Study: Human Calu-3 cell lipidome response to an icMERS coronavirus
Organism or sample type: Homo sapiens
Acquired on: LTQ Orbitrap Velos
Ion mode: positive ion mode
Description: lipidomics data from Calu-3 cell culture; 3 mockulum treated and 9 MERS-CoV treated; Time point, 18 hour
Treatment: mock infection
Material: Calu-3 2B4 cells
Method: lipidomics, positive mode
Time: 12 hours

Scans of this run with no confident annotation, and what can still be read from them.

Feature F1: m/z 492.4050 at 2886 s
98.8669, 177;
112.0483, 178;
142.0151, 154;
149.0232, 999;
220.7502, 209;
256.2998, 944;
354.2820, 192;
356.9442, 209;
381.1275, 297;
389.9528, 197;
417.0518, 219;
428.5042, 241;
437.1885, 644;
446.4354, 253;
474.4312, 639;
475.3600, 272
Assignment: Tentative composition C30H54NO4+.

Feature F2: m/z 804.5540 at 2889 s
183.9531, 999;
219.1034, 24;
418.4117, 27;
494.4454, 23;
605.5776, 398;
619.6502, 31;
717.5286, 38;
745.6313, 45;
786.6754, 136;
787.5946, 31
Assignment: Tentative composition C46H79NO8P+. This scan alone may not settle the call. Some main peaks are unassigned, so the spectrum may be mixed.

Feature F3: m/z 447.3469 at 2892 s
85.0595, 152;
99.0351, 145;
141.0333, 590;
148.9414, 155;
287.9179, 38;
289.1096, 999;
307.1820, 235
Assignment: Tentative composition C28H47O4+. This scan alone may not settle the call. Some main peaks are unassigned, so the spectrum may be mixed.
